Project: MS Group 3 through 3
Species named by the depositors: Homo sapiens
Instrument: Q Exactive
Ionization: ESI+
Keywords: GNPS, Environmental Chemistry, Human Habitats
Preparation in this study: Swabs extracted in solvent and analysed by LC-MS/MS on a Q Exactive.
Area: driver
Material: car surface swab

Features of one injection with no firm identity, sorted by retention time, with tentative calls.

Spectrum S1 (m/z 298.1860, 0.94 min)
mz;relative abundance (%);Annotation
84.046;7;
86.098;6;
87.045;23;C4H7O2+
89.060;29;C4H9O2+
90.055;16;
99.045;3;
103.039;45;C4H7O3+
110.073;8;
121.087;10;
131.072;17;
133.088;24;
147.067;8;
178.089;5;
183.113;30;
187.109;5;
207.123;15;C9H19O5+ (C3H9NO2 lost)
235.118;100;C10H19O6+ (C2H9NO lost)
236.125;14;
239.150;11;C10H23O6+ (C2H5NO lost)
253.128;16;C10H21O7+ (C2H7N lost)
281.141;5;
298.187;11;C12H28NO7+ (precursor)
Interpretation: Tentative composition C12H28NO7+.

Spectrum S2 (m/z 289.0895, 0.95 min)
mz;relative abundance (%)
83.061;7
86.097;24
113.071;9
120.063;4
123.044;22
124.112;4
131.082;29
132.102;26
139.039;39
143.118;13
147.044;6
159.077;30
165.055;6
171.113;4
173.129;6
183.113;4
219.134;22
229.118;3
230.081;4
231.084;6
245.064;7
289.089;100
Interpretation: Low-mass fragments fit 159.077 C6H11N2O3+, 131.082 C5H11N2O2+, 123.044 C7H7O2+, 113.071 C5H9N2O+, 86.097 C5H12N+, 83.061 C4H7N2+. Possible markers: 86.097 (leucine or isoleucine immonium). No formula scored well. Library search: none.

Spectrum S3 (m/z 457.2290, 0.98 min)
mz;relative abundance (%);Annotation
84.045;19;C4H6NO+
86.097;1;
118.087;39;C5H12NO2+
119.090;3;
120.062;1;
138.091;3;
155.118;3;
166.068;3;
183.113;95;C9H15N2O2+
184.116;10;
211.108;8;C10H15N2O3+
212.111;1;
229.118;100;C10H17N2O4+
230.122;13;
Interpretation: Tentative composition C20H33N4O8+. Class: Carboxylic acids and derivatives.

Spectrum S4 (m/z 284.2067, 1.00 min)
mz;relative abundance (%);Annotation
87.044;1;
89.060;57;C4H9O2+
90.063;3;
133.086;52;
134.089;4;
151.096;4;C6H15O4+
177.112;9;
178.115;1;
195.123;4;
239.149;100;C10H23O6+ (C2H7N lost)
240.152;14;
241.154;1;
284.207;3;C12H30NO6+ (precursor)
Interpretation: Tentatively 3,6,9,12,15-Pentaoxaheptadecan-1-ol, CCOCCOCCOCCOCCOCCO (C12H26O6, [M+NH4]+). Class: Organooxygen compounds.
Ranked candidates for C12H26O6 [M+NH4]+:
- 3,6,9,12,15-Pentaoxaheptadecan-1-ol, CCOCCOCCOCCOCCOCCO (0.55)
- other (0.45)

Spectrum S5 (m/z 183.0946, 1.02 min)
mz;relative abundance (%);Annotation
84.045;2;
113.964;1;
120.062;90;C5H8F2N+ (CH5NO2 lost)
121.065;6;
165.083;5;C6H11F2N2O+ (H2O lost)
166.067;100;C6H10F2NO2+ (NH3 lost)
167.071;8;
183.097;12;
Interpretation: Tentatively eflornithine, NCCCC(N)(C(=O)O)C(F)F or a related isomer (C6H12F2N2O2, [M+H]+). Class: Carboxylic acids and derivatives.
Ranked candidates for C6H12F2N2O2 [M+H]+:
- eflornithine, NCCCC(N)(C(=O)O)C(F)F (0.50)
- (2,5-diamino-1,1-difluoropentan-2-yl) formate, NCCCC(N)(OC=O)C(F)F (0.04)
- other (0.46)

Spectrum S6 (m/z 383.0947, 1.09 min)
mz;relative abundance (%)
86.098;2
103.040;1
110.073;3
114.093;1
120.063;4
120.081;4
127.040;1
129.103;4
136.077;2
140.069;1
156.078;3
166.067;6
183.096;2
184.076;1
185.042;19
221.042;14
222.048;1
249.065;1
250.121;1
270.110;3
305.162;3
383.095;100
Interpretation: Neutral losses: C6H10O5 to 221.042. Low-mass fragments fit 129.103 C6H13N2O+, 120.081 C8H10N+. Possible markers: 120.081 (phenylalanine immonium). No formula scored well. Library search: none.

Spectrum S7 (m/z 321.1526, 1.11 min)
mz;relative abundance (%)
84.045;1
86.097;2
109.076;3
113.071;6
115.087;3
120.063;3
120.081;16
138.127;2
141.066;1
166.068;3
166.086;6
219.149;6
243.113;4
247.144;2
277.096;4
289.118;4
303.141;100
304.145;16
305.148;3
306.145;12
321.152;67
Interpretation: Neutral losses: H2O to 303.141. Low-mass fragments fit 120.081 C8H10N+, 113.071 C5H9N2O+. Possible markers: 120.081 (phenylalanine immonium). No formula scored well. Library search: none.

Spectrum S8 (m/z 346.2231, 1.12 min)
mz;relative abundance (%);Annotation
81.070;5;C6H9+
84.081;5;C5H10N+
86.097;10;C5H12N+
102.092;100;C5H12NO+
103.095;5;
113.071;4;
118.086;3;
123.117;22;C9H15+
128.107;3;
132.102;9;C6H14NO2+
136.076;9;C8H10NO+
137.079;5;
141.065;3;
143.118;5;
144.102;10;C7H14NO2+
145.050;5;C6H9O4+
151.075;23;C9H11O2+
159.076;8;
189.123;8;
198.087;3;
315.116;3;
346.222;52;C17H32NO6+ (precursor)
Interpretation: C17H32NO6+; most likely C17H31NO6 as [M+H]+. No structure assigned. A better scan would help confirm this.
Ranked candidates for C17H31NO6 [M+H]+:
- CC1(C)CC(OC(=O)CCC(=O)OCCO)CC(C)(C)N1CCO (in silico) (0.13)
- CC1(C)CC(OCCOC(=O)CCC(=O)O)CC(C)(C)N1CCO (in silico) (0.04)
- other (0.83)

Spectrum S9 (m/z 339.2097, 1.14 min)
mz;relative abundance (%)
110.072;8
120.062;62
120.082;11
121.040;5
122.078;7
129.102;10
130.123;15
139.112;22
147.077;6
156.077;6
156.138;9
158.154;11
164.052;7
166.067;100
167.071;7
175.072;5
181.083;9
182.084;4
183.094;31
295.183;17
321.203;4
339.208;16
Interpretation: Low-mass fragments fit 156.138 C9H18NO+, 130.123 C7H16NO+. No formula scored well. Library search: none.

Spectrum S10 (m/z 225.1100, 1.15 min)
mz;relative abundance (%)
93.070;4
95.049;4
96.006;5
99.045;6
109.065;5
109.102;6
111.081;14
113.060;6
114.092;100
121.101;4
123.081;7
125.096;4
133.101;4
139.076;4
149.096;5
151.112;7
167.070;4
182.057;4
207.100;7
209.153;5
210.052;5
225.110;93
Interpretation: Tentative composition C10H18NaO4+.

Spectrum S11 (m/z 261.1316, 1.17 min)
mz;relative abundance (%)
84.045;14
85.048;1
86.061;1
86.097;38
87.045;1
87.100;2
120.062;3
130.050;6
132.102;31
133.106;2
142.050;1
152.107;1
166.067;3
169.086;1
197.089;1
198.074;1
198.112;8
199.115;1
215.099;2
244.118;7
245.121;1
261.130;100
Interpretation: Low-mass fragments fit 132.102 C6H14NO2+, 86.097 C5H12N+, 84.045 C4H6NO+. Possible markers: 86.097 (leucine or isoleucine immonium), 84.045 (glutamate or glutamine fragment). No formula scored well. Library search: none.

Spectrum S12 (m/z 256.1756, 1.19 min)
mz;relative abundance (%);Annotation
86.097;14;C5H12N+
89.060;100;C4H9O2+
95.087;7;
99.045;9;C5H7O2+
109.065;8;C7H9O+
110.072;42;
111.081;15;C7H11O+
116.071;68;C5H10NO2+
133.086;68;
134.091;6;
140.068;46;
177.112;11;
179.073;7;
193.088;6;
212.168;6;
221.084;7;
225.101;14;
234.099;12;
239.095;8;
239.128;8;
239.149;75;C10H23O6+ (NH3 lost)
240.157;11;
Interpretation: Tentative composition C10H26NO6+.
Ranked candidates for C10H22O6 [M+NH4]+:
- pentaethylene glycol, OCCOCCOCCOCCOCCO (0.20)
- other (0.80)

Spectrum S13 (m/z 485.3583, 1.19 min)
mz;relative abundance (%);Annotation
84.045;2;
84.082;8;
102.092;85;C5H12NO+
103.095;3;
110.073;8;
120.063;9;
123.046;3;
123.118;6;C9H15+
128.108;8;
140.068;15;
151.040;4;C8H7O3+
166.067;20;
183.097;18;
183.113;3;
184.170;41;C11H22NO+
185.174;3;
202.110;9;
302.201;10;
303.091;10;
345.243;2;
385.275;8;C25H37O3+
485.358;100;C26H49N2O6+ (precursor)
Interpretation: Tentative composition C26H49N2O6+.
Ranked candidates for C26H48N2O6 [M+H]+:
- CC1(C)CC(OC(=O)CCC(=O)OC2CC(C)(C)N(CCO)C(C)(C)C2)CC(C)(C)N1CCO (0.34)
- CCON1C(C)(C)CC(OC(=O)CCC(=O)OC2CC(C)(C)N(OCC)C(C)(C)C2)CC1(C)C (0.04)
- CC(O)N1C(C)(C)CC(OC(=O)CCC(=O)OC2CC(C)(C)N(C(C)O)C(C)(C)C2)CC1(C)C (0.04)
- other (0.58)

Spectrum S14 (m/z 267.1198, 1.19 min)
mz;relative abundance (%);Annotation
81.071;4;
84.961;4;
86.098;5;
87.045;12;C4H7O2+
89.061;5;
95.087;3;C7H11+
99.045;7;C5H7O2+
99.082;4;
103.039;57;C4H7O3+
103.076;16;C5H11O2+
110.073;6;
119.072;5;
120.063;4;
120.082;4;
123.082;3;
147.067;5;
162.094;7;
208.100;6;
209.081;6;
221.105;4;
245.014;4;
267.120;100;C12H20NaO5+ (precursor)
Interpretation: Tentative composition C12H20NaO5+. A better scan would help confirm this.

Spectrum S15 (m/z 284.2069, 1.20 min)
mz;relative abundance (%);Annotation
86.097;3;
87.045;6;C4H7O2+
89.060;65;C4H9O2+
90.064;3;
103.039;22;C4H7O3+
103.076;7;C5H11O2+
107.071;3;
110.072;2;
119.070;5;C5H11O3+
133.086;53;
134.089;4;
147.065;4;C6H11O4+
151.096;6;C6H15O4+
173.093;2;
177.112;10;
191.091;2;
195.123;3;
221.102;11;
239.149;100;C10H23O6+ (C2H7N lost)
240.152;15;
267.109;2;
284.206;2;C12H30NO6+ (precursor)
Interpretation: Tentatively 3,6,9,12,15-Pentaoxaheptadecan-1-ol, CCOCCOCCOCCOCCOCCO (C12H26O6, [M+NH4]+). Class: Organooxygen compounds.
Ranked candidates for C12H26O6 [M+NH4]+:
- 3,6,9,12,15-Pentaoxaheptadecan-1-ol, CCOCCOCCOCCOCCOCCO (0.53)
- other (0.47)

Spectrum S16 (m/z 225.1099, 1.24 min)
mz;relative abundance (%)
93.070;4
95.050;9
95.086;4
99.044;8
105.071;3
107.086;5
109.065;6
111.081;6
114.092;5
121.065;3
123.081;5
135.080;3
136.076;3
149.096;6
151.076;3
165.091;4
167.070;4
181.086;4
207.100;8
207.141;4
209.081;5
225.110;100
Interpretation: Neutral losses: H2O to 207.100. Low-mass fragments fit 114.092 C6H12NO+, 111.081 C7H11O+, 99.044 C5H7O2+, 95.086 C7H11+. No formula scored well. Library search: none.

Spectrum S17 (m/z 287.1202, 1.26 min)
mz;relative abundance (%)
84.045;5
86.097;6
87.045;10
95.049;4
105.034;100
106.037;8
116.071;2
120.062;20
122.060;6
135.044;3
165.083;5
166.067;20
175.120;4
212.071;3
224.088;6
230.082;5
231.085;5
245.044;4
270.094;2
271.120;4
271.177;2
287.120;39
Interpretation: Low-mass fragments fit 87.045 C4H7O2+, 86.097 C5H12N+. No formula scored well. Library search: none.

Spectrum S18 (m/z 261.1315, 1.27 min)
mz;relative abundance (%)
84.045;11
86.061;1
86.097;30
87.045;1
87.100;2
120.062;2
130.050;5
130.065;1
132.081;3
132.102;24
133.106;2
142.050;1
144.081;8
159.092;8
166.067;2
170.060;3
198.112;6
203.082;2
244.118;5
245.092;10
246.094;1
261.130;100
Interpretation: Low-mass fragments fit 132.102 C6H14NO2+, 132.081 C9H10N+, 86.097 C5H12N+, 84.045 C4H6NO+. Possible markers: 86.097 (leucine or isoleucine immonium), 84.045 (glutamate or glutamine fragment). No formula scored well. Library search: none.

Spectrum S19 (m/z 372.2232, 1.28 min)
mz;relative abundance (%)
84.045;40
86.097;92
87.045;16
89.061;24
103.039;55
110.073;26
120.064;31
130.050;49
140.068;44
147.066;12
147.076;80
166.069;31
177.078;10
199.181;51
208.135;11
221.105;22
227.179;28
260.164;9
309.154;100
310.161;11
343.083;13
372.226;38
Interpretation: Low-mass fragments fit 147.076 C5H11N2O3+, 130.050 C5H8NO3+, 103.039 C4H7O3+, 87.045 C4H7O2+, 86.097 C5H12N+, 84.045 C4H6NO+. Possible markers: 86.097 (leucine or isoleucine immonium), 84.045 (glutamate or glutamine fragment). No formula scored well. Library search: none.

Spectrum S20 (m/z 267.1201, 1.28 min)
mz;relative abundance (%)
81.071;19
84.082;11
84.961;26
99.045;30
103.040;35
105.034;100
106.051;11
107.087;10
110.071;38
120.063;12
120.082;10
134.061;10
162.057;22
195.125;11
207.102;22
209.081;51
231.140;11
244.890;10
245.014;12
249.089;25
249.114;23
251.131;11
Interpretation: Low-mass fragments fit 110.071 C5H8N3+, 103.040 C4H7O3+. Possible markers: 110.071 (histidine immonium). No formula scored well. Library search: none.

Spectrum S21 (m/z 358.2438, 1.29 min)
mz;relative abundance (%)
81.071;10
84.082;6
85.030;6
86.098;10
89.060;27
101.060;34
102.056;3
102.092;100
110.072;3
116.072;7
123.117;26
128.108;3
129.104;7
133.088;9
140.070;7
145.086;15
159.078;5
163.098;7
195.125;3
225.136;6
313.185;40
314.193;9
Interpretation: Neutral losses: C2H7N to 313.185. Low-mass fragments fit 145.086 C7H13O3+, 123.117 C9H15+, 102.092 C5H12NO+, 101.060 C5H9O2+, 89.060 C4H9O2+. Possible markers: 89.060 (polyethylene glycol unit). No formula scored well. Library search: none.

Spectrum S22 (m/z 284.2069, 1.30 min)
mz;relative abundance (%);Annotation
86.097;3;
87.045;73;C4H7O2+
89.060;65;C4H9O2+
90.064;2;
103.039;3;
110.072;4;
116.071;3;
127.088;2;
131.070;14;C6H11O3+
133.086;50;
134.089;5;
151.096;5;C6H15O4+
155.083;2;
165.055;4;
177.112;9;
195.123;4;
219.123;19;
237.133;7;
239.115;3;
239.149;100;C10H23O6+ (C2H7N lost)
240.152;12;
267.124;3;
Interpretation: Tentative composition C12H30NO6+.
Ranked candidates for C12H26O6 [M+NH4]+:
- 3,6,9,12,15-Pentaoxaheptadecan-1-ol, CCOCCOCCOCCOCCOCCO (0.18)
- CCOC(COCCOCCOCCO)OCC (in silico) (0.03)
- other (0.79)
